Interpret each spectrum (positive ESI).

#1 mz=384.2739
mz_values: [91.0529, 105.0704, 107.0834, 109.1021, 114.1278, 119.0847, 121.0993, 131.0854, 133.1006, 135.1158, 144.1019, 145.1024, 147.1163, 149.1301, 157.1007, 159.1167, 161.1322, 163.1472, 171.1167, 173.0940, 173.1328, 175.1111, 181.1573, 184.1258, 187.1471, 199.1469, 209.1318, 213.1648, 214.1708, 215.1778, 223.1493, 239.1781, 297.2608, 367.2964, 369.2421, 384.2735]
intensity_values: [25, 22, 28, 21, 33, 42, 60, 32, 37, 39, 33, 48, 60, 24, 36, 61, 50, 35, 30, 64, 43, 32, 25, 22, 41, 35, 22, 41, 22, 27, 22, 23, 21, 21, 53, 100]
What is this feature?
Tentative composition C21H38NO5+. Likely class: Steroids and steroid derivatives. Estimated probability 0.66. Observed at 412 s.
Fragment ions: m/z 91.0529 C7H7+; m/z 105.0704 C8H9+; m/z 114.1278 C7H16N+; m/z 119.0847 C9H11+; m/z 131.0854 C10H11+; m/z 133.1006 C10H13+; m/z 135.1158 C10H15+; m/z 144.1019 C7H14NO2+; m/z 147.1163 C11H15+; m/z 157.1007 C12H13+; m/z 159.1167 C12H15+; m/z 161.1322 C12H17+; m/z 163.1472 C12H19+; m/z 171.1167 C13H15+; m/z 173.1328 C13H17+; m/z 175.1111 C12H15O+; m/z 181.1573 C12H21O+; m/z 187.1471 C14H19+; m/z 199.1469 C15H19+; m/z 209.1318 C16H17+; m/z 239.1781 C18H23+; m/z 384.2735 precursor

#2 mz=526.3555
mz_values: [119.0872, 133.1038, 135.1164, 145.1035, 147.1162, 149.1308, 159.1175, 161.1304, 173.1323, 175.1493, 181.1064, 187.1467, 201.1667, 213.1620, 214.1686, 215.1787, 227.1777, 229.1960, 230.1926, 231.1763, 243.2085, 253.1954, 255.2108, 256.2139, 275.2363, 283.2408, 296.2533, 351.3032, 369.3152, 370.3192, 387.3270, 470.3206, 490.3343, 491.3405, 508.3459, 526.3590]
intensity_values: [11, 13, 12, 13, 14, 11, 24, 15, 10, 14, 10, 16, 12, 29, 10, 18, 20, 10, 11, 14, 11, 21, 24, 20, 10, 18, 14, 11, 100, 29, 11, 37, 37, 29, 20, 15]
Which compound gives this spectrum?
Tentative composition C29H52NO5S+. Estimated probability 0.83. Observed at 412 s.
Ranked candidates for C29H51NO5S [M+H]+: CCC1C(O)C2C3CCC(C(C)CCC(=O)NS(=O)(=O)C(C)C)C3(C)CCC2C2(C)CCC(O)CC12: 0.34; CCC1C(O)C2C3CCC(C(C)CCC(=O)NCCS(C)(=O)=O)C3(C)CCC2C2(C)CCC(O)CC12: 0.07; CCCCS(=O)(=O)NC(=O)CC(C)C1CCC2C3C(O)C(CC)C4CC(O)CCC4(C)C3CCC12C: 0.06; not listed: 0.53
Fragment ions: m/z 133.1038 C7H17S+; m/z 135.1164 C10H15+; m/z 145.1035 C8H17S+; m/z 147.1162 C11H15+; m/z 159.1175 C12H15+; m/z 173.1323 C13H17+; m/z 181.1064 C7H17O5+; m/z 187.1467 C14H19+; m/z 201.1667 C12H25S+; m/z 213.1620 C16H21+; m/z 215.1787 C16H23+; m/z 227.1777 C17H23+; m/z 230.1926 C13H28NS+; m/z 231.1763 C13H27OS+; m/z 243.2085 C18H27+; m/z 253.1954 C19H25+; m/z 255.2108 C19H27+; m/z 275.2363 C19H31O+; m/z 283.2408 C21H31+; m/z 351.3032 C26H39+; m/z 490.3343 C29H48NO3S+ (loss of 2 H2O); m/z 491.3405 C29H49NO3S+•; m/z 508.3459 C29H50NO4S+ (loss of H2O); m/z 526.3590 precursor

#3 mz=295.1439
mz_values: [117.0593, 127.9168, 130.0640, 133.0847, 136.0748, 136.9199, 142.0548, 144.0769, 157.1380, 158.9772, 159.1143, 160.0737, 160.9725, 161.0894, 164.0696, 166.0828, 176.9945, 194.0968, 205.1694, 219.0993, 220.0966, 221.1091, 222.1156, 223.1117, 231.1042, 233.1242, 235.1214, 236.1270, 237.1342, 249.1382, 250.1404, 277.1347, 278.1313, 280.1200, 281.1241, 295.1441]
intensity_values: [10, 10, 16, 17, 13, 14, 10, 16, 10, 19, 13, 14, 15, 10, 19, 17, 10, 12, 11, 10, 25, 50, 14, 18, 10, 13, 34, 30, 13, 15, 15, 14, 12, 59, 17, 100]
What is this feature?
C18H19N2O2+; most likely C18H18N2O2 as [M+H]+. No structure assigned. Observed at 414 s.

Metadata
Listed for the study as a whole: Homo sapiens, Rattus norvegicus
Instrument: maXis
Preparation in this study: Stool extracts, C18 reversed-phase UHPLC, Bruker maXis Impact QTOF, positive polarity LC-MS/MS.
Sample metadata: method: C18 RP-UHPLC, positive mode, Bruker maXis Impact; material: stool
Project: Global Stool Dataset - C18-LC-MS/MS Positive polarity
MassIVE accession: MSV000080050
